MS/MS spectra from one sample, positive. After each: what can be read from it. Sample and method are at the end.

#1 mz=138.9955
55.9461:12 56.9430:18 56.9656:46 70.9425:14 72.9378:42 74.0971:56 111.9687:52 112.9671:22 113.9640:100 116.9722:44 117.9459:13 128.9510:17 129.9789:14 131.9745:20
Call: Likely inorganic or metal-containing ion. (p = 0.80). Elutes at 3.7 min.

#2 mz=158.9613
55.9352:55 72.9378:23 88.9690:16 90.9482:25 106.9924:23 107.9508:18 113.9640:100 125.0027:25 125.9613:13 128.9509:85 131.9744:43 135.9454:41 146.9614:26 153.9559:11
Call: Likely inorganic or metal-containing ion. (p = 0.80). Elutes at 3.3 min.

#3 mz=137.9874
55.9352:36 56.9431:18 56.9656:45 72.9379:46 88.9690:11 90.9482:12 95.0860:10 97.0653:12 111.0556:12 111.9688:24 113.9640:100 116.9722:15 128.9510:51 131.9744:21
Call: Likely inorganic or metal-containing ion. (p = 0.80). Elutes at 3.8 min.

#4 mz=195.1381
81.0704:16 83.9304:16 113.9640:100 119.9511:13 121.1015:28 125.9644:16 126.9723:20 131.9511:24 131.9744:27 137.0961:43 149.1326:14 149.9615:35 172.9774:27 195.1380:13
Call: C12H19O2+; most likely C12H18O2 as [M+H]+. No structure assigned. Some main peaks are unassigned, so the spectrum may be mixed. Elutes at 3.6 min.

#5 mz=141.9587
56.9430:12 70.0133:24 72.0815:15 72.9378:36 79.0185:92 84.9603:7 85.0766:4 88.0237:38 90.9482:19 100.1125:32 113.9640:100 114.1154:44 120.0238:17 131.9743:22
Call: Reads as iron adduct ion (FeC3H4NO2+). A better scan would help confirm this. (p = 0.95). Elutes at 3.4 min.

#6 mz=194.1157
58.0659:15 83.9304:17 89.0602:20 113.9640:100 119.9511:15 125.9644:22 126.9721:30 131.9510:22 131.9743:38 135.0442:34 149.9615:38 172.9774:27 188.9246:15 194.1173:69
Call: Likely inorganic or metal-containing ion. A better scan would help confirm this. (p = 0.78). Elutes at 3.4 min.

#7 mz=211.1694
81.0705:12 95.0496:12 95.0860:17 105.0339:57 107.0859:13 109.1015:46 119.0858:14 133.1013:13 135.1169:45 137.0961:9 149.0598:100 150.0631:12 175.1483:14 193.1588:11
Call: C13H23O2+; most likely C13H22O2 as [M+H]+. No structure assigned. Elutes at 3.4 min.

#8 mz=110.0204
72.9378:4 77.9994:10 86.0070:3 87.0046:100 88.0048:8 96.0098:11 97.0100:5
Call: Reads as magnesium adduct ion (MgC2H4N3O+). A better scan would help confirm this. (p = 0.89). Elutes at 3.7 min.

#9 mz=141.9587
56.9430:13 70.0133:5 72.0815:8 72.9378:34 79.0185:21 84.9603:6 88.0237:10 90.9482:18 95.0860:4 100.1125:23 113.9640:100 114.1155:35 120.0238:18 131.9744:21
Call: Likely inorganic or metal-containing ion. (p = 0.80). Elutes at 3.1 min.

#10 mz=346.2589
60.0452:100[C2H6NO+] 79.0550:15[C6H7+] 81.0706:15[C6H9+] 83.0498:15[C5H7O+] 97.0653:12[C6H9O+] 99.0446:29[C5H7O2+] 107.0861:13[C8H11+] 123.0809:15[C8H11O+] 125.0964:19[C8H13O+] 136.0621:18 155.1071:19[C9H15O2+] 293.1745:11 293.2111:16[C18H29O3+ (2 H2O + NH3 lost)] 346.2587:15[C18H36NO5+ (precursor)]
Call: Ion formula probably C18H36NO5+. (p = 0.63). Elutes at 3.4 min.

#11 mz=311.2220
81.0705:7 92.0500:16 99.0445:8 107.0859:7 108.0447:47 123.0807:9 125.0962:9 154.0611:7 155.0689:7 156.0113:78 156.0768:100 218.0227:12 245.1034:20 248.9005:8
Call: Composition C18H31O4+; not identified further. A better scan would help confirm this. Elutes at 3.3 min.

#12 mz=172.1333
67.0550:55[C5H7+] 100.1125:54 107.9508:10 109.1015:100[C8H13+ (CH5NO2 lost)] 110.1048:10 113.1077:10 128.1436:13 130.9666:34 142.1465:40 143.1497:9 148.9771:36 149.9405:14 150.0143:10 155.1067:17[C9H15O2+ (NH3 lost)]
Call: Composition C9H18NO2+; not identified further. A better scan would help confirm this. (p = 0.97). Elutes at 3.6 min.

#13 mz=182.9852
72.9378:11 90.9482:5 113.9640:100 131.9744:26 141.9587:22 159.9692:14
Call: Likely inorganic or metal-containing ion. (p = 0.80). Elutes at 3.8 min.

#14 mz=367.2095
74.8887:4 99.0445:9[C5H7O2+] 103.0758:4[C5H11O2+] 123.0416:4[C5H8NaO2+] 125.0965:6[C8H13O+] 149.0962:4[C10H13O+] 321.3374:4 331.8897:4 349.1982:7 367.2094:100[C18H32NaO6+ (precursor)]
Call: C18H32NaO6+; most likely C18H32O6 as [M+Na]+. No structure assigned. A better scan would help confirm this. (p = 0.74). Elutes at 3.3 min.

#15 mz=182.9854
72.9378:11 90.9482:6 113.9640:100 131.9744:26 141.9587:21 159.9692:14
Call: Likely inorganic or metal-containing ion. (p = 0.80). Elutes at 3.6 min.

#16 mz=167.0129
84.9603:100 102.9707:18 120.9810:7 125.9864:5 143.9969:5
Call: Likely inorganic or metal-containing ion. (p = 0.80). Elutes at 3.3 min.

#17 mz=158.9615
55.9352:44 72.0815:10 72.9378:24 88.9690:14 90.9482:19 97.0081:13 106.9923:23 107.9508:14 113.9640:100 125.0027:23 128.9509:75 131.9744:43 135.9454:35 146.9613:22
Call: Likely inorganic or metal-containing ion. (p = 0.80). Elutes at 3.4 min.

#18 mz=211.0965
105.0339:57[C7H5O+ benzoyl] 106.0372:5 149.0597:100[C9H9O2+ (*CCOC(=O)c1ccccc1)] 150.0630:11
Call: Likely 2-(2-Hydroxyethoxy)ethyl benzoate, O=C(OCCOCCO)c1ccccc1 (C11H14O4, [M+H]+). Likely class: Benzene and substituted derivatives. (p = 0.76). Elutes at 3.2 min.
Candidates for C11H14O4 [M+H]+, with the chance of each: 2-(2-Hydroxyethoxy)ethyl benzoate, O=C(OCCOCCO)c1ccccc1, p=0.76; other, p=0.24

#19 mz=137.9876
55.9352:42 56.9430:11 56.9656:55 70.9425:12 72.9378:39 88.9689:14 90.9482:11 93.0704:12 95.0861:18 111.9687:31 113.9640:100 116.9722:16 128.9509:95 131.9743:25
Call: Likely inorganic or metal-containing ion. (p = 0.80). Elutes at 3.2 min.

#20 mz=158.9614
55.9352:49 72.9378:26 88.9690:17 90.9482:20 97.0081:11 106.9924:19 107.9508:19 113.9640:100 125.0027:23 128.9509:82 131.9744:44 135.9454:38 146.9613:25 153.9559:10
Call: Likely inorganic or metal-containing ion. (p = 0.80). Elutes at 3.1 min.

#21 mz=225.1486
71.0498:18[C4H7O+] 99.0445:100[C5H7O2+] 107.0859:15[C8H11+] 109.1015:14[C8H13+] 111.0444:20[C6H7O2+] 111.0808:11[C7H11O+] 135.0805:22[C9H11O+ (C4H10O2 lost)] 147.1168:14[C11H15+ (C2H6O3 lost)] 149.0961:58[C10H13O+ (C3H8O2 lost)] 153.1273:12[C10H17O+ (C3H4O2 lost)] 161.9695:12 163.1118:17[C11H15O+ (C2H6O2 lost)] 181.1223:14[C11H17O2+ (C2H4O lost)] 207.1381:12[C13H19O2+ (H2O lost)]
Call: Composition C13H21O3+; not identified further. A better scan would help confirm this. (p = 0.97). Elutes at 3.2 min.

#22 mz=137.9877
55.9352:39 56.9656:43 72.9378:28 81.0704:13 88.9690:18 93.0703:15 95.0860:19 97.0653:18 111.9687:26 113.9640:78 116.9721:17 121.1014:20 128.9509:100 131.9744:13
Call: Likely inorganic or metal-containing ion. (p = 0.80). Elutes at 3.0 min.

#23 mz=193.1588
81.0705:75[C6H9+] 85.0654:63[C5H9O+] 93.0704:45[C7H9+] 101.0601:41 107.0858:42[C8H11+ (C5H10O lost)] 107.9602:39 109.9591:36 130.0169:55 133.1011:43[C10H13+ (C3H8O lost)] 135.0442:100 135.1169:36[C10H15+ (C3H6O lost)] 159.1168:43[C12H15+ (CH6O lost)] 170.9731:60 188.9249:34
Call: Composition C13H21O+; not identified further. (p = 0.93). Elutes at 3.5 min.

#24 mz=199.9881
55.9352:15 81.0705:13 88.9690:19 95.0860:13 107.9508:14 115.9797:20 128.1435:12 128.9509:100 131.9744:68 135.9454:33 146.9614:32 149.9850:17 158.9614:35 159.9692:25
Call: Likely inorganic or metal-containing ion. (p = 0.80). Elutes at 3.7 min.

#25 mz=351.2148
67.0549:3[C5H7+] 81.0705:5[C6H9+] 85.0653:3[C5H9O+] 90.9772:5 91.8870:3 105.0706:3[C8H9+] 127.0754:3[C7H11O2+] 153.0907:4[C9H13O2+] 156.9982:3 160.9340:3 189.9268:3 211.1328:4[C12H19O3+] 250.3037:3 351.2140:100[C18H32NaO5+ (precursor)]
Call: Ion formula probably C18H32NaO5+. Another ion of the same compound would help confirm this. (p = 0.81). Elutes at 3.6 min.

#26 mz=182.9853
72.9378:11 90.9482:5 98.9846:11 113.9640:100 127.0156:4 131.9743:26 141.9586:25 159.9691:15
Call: Likely inorganic or metal-containing ion. (p = 0.80). Elutes at 3.0 min.

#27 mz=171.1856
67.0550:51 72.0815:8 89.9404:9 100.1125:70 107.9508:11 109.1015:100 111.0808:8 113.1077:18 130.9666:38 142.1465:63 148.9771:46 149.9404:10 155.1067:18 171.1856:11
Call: C10H23N2+; most likely C10H22N2 as [M+H]+. No structure assigned. Elutes at 3.3 min.

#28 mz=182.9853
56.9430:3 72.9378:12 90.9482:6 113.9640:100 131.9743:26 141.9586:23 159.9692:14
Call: Likely inorganic or metal-containing ion. (p = 0.80). Elutes at 3.2 min.

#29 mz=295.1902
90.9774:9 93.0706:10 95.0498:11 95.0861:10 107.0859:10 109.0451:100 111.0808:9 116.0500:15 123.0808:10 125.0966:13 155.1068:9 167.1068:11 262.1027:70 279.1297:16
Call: Composition C17H27O4+; not identified further. A better scan would help confirm this. Some main peaks are unassigned, so the spectrum may be mixed. Elutes at 3.4 min.

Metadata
Organism or sample type: Homo sapiens
Acquired on: Q Exactive
Study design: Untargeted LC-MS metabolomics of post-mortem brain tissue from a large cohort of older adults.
Material: brain tissue
Title: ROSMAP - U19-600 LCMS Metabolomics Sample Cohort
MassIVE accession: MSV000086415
